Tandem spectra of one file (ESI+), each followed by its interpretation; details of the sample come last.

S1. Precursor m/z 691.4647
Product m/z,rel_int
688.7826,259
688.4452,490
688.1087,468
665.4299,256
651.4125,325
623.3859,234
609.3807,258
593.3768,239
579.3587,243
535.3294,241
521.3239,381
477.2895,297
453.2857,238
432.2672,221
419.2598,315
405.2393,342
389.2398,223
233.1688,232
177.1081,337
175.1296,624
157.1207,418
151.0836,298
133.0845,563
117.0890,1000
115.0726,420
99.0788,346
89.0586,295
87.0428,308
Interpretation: Fragments with one fitting formula: 89.0586 C4H9O2+, 87.0428 C4H7O2+. Commonly read as 89.0586 (polyethylene glycol unit), though other structures fit. It comes off at 10.2 min.

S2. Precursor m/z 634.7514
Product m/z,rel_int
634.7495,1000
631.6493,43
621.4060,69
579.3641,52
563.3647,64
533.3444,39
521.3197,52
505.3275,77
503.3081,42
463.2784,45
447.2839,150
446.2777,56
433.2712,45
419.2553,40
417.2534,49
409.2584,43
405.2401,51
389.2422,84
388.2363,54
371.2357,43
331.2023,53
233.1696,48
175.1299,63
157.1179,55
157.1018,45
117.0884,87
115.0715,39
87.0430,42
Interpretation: Fragments with one fitting formula: 157.1018 C12H13+, 87.0430 C4H7O2+. It comes off at 10.4 min.

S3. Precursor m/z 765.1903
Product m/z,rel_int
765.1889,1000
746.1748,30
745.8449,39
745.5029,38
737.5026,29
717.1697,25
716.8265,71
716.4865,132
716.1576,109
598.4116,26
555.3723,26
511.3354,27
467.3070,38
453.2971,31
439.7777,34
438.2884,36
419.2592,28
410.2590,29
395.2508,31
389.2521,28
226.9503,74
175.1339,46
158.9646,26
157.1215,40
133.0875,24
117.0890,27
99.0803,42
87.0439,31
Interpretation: Fragments with one fitting formula: 87.0439 C4H7O2+. It comes off at 11.9 min.

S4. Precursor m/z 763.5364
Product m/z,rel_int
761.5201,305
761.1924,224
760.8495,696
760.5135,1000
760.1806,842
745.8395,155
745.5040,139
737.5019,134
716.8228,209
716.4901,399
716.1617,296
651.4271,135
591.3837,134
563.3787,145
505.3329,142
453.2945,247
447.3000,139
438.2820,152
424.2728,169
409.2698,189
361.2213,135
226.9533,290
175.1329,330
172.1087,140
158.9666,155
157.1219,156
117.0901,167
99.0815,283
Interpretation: Fragments with one fitting formula: 99.0815 C6H11O+. It comes off at 11.9 min.

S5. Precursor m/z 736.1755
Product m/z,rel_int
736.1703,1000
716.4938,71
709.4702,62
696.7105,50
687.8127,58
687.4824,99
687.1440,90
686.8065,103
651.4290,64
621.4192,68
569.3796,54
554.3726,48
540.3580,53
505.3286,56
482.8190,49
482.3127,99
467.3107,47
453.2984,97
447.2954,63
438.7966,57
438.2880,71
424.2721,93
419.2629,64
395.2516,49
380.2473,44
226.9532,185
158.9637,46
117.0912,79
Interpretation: No annotation. It comes off at 12.1 min.

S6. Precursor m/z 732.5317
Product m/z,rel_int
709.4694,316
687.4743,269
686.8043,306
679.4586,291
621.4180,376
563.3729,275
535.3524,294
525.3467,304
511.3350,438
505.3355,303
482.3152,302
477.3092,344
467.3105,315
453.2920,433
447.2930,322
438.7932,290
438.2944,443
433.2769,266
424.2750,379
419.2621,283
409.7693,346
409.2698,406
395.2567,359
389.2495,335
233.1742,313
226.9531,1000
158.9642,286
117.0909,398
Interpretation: Neutral losses: C2H7N to 687.4743. It comes off at 12.2 min.

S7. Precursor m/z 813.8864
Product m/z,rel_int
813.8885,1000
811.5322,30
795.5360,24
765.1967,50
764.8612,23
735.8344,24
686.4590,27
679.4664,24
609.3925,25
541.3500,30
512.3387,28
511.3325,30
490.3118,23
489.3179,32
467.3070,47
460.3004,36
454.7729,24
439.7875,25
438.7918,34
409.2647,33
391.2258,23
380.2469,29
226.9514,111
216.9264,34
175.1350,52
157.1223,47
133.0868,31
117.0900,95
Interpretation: Neutral losses: C6H6 to 735.8344. It comes off at 12.2 min.

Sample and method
Species: Rattus norvegicus
Acquired on: impact
Preparation in this study: Cecal contents weighed and extracted with added solvent in deep-well plate; C18 reversed-phase UHPLC, Bruker maXis Impact, positive mode LC-MS/MS.
Material: cecal content
Method: C18 reversed-phase UHPLC, positive mode, Bruker maXis Impact
Accession: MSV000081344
